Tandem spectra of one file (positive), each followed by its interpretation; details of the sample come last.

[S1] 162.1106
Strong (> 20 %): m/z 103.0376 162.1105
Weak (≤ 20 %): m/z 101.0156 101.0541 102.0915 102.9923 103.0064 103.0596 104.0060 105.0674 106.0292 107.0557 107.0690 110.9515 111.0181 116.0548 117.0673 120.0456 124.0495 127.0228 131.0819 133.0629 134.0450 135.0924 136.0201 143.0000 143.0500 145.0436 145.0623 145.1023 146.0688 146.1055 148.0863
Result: Tentative composition C7H16NO3+. It comes off at 4.1 min. Energy setting: 10.5.

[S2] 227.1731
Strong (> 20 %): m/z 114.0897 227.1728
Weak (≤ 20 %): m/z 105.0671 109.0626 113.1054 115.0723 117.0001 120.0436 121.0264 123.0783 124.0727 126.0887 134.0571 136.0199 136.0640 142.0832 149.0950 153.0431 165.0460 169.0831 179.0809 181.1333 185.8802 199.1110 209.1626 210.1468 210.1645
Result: Ion formula C12H23N2O2+; adduct and structure open. This scan alone may not settle the call. (p = 0.97). It comes off at 4.1 min. Energy setting: 16.
Annotated peaks: m/z 113.1054 C6H13N2+ | m/z 114.0897 C6H12NO+ | m/z 120.0436 C7H6NO+ | m/z 209.1626 C12H21N2O+ (H2O lost) | m/z 227.1728 precursor

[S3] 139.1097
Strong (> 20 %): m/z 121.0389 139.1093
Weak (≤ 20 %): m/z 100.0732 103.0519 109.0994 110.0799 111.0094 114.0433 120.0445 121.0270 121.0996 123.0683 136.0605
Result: Tentative composition C9H15O+. This scan alone may not settle the call. It comes off at 4.2 min. Energy setting: 9.

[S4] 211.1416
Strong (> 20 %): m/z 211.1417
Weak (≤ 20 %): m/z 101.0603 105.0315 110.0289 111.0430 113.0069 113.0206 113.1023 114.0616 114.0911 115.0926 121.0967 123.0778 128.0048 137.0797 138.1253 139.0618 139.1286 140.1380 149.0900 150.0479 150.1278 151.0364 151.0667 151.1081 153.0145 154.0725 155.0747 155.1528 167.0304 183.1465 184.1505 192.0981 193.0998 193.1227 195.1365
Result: [M+H]+ of C11H18N2O2; a weak lead is Cyclo(proline-leucine), CC(C)CC1NC(=O)C2CCCN2C1=O or something close to it. It comes off at 4.2 min. Energy setting: 14.

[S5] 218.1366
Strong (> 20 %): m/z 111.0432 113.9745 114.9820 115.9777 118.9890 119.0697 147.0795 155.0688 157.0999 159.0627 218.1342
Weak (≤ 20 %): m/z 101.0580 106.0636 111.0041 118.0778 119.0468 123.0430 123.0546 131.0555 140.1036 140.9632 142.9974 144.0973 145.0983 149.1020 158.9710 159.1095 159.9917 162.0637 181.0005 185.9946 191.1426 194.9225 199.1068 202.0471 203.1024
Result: Neutral losses: C3H9N to 159.0627. Small ions: 119.0697 C5H11O3+. Ranked ion formulas (unconfirmed): C10H20NO4+ (score 0.42, explains 45%). It comes off at 4.3 min. Energy setting: 15.

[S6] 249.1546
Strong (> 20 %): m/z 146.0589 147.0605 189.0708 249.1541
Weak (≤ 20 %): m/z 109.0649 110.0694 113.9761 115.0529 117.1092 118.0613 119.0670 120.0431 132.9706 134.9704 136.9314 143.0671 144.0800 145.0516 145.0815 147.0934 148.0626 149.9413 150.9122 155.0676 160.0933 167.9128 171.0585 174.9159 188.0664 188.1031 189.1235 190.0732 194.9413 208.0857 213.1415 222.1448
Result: Ion formula C12H22N2NaO2+; adduct and structure open. This ion alone may not settle the call. Some main peaks are unassigned, so the spectrum may be mixed. It comes off at 4.3 min. Energy setting: 17.

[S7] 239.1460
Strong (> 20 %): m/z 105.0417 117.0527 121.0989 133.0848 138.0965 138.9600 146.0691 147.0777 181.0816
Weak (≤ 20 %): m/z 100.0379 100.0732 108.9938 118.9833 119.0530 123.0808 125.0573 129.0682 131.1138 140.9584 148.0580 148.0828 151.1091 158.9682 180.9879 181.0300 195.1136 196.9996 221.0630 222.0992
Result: Small ions: 133.0848 C6H13O3+, 100.0379 C4H6NO2+. Often a marker: 133.0848 (polyethylene glycol unit); isomers are possible. It comes off at 4.3 min. Energy setting: 17.

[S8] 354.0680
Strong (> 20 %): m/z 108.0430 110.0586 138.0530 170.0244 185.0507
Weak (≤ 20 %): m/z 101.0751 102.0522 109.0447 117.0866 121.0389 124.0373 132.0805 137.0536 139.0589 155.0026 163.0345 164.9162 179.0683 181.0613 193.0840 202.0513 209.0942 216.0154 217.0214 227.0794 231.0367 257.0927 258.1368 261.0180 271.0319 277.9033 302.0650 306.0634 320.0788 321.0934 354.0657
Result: Likely 4'-O-Demethyl pantoprazole sulfide, COc1c(CSc2nc3ccc(OC(F)F)cc3[nH]2)[nH]ccc1=O (C15H13F2N3O3S, [M+H]+). (p = 0.85). It comes off at 4.4 min. Energy setting: 26.
Chance of each structure for C15H13F2N3O3S [M+H]+: 4'-O-Demethyl pantoprazole sulfide, COc1c(CSc2nc3ccc(OC(F)F)cc3[nH]2)[nH]ccc1=O: 0.85 | not listed: 0.15
Annotated peaks: m/z 108.0430 C6H6NO+ | m/z 110.0586 C6H8NO+ | m/z 124.0373 C6H6NO2+ from *c1[nH]ccc(=O)c1OC | m/z 138.0530 C7H8NO2+ from *Cc1[nH]ccc(=O)c1OC | m/z 170.0244 C7H8NO2S+ from *SCc1[nH]ccc(=O)c1OC | m/z 185.0507 C8H7F2N2O+ from *c1nc2ccc(OC(F)F)cc2[nH]1 | m/z 202.0513 C8H12NO3S+ | m/z 306.0634 C14H10F2N3O3+ (CH4S lost) | m/z 354.0657 precursor

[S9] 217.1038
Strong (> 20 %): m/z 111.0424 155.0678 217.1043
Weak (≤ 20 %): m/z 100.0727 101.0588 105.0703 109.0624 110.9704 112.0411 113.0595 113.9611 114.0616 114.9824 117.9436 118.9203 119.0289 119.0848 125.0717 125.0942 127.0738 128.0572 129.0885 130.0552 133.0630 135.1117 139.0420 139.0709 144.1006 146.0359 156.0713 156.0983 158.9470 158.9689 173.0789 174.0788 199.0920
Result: [M+H]+ of C10H16O5; best candidate, uncertain: Lactone G (AA-DEG), O=C1CCCCC(=O)OCCOCCO1. This scan alone may not settle the call. (p = 0.57). It comes off at 4.4 min. Energy setting: 14.9.
Chance of each structure for C10H16O5 [M+H]+: Lactone G (AA-DEG), O=C1CCCCC(=O)OCCOCCO1: 0.57 | not listed: 0.43
Annotated peaks: m/z 101.0588 C5H9O2+ | m/z 111.0424 C6H7O2+ | m/z 127.0738 C7H11O2+ (C3H6O3 lost) | m/z 133.0630 C9H9O+ (CH8O4 lost) | m/z 155.0678 C8H11O3+ (C2H6O2 lost) | m/z 173.0789 C8H13O4+ (C2H4O lost) | m/z 217.1043 precursor

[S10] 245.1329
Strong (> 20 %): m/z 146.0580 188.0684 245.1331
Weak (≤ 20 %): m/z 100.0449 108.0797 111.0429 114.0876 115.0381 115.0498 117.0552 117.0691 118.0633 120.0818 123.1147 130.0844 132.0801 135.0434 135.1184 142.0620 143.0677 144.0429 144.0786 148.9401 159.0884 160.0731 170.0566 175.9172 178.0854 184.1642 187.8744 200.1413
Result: No confident match or formula. It comes off at 4.5 min. Energy setting: 17.

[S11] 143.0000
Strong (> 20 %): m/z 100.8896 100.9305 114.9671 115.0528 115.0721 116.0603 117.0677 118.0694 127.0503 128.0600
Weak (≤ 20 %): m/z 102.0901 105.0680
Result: Unassigned. It comes off at 4.5 min. Energy setting: 9.

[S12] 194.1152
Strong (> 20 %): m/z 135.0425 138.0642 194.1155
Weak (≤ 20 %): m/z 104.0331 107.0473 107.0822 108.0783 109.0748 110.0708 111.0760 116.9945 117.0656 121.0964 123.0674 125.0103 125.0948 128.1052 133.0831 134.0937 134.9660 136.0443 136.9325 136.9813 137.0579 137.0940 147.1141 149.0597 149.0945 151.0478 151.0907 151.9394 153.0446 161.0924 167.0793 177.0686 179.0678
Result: Tentative composition C11H16NO2+. (p = 0.58). It comes off at 4.5 min. Energy setting: 13.
Annotated peaks: m/z 107.0473 C7H7O+ (C4H9NO lost) | m/z 135.0425 C8H7O2+ (C3H9N lost) | m/z 137.0579 C8H9O2+ (C3H7N lost) | m/z 194.1155 precursor

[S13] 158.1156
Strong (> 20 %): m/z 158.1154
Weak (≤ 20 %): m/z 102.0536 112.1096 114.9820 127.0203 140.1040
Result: Ion formula C8H16NO2+; adduct and structure open. This scan alone may not settle the call. It comes off at 4.6 min. Energy setting: 10.

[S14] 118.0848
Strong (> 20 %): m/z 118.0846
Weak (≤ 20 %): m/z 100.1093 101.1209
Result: Ion formula C5H12NO2+; adduct and structure open. This scan alone may not settle the call. It comes off at 4.6 min. Energy setting: 7.

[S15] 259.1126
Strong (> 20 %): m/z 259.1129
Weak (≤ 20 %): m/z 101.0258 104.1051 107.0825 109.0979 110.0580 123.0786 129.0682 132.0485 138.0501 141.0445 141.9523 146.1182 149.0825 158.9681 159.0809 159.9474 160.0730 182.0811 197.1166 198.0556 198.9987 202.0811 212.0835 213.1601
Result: Small ions: 129.0682 C10H9+. It comes off at 4.6 min. Energy setting: 18.

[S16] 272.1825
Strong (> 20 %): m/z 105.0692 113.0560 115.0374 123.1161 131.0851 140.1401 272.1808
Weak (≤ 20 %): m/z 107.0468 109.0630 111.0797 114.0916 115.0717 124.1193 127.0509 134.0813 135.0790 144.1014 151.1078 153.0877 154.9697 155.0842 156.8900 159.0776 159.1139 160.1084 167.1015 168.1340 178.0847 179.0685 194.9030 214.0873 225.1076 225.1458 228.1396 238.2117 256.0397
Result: Tentative composition C14H26NO4+. This scan alone may not settle the call. It comes off at 4.6 min. Energy setting: 19.

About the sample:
Species: Homo sapiens
Instrument: Agilent 6550 QTOF
Method: RPLC positive mode
Material: follicular fluid
Sample: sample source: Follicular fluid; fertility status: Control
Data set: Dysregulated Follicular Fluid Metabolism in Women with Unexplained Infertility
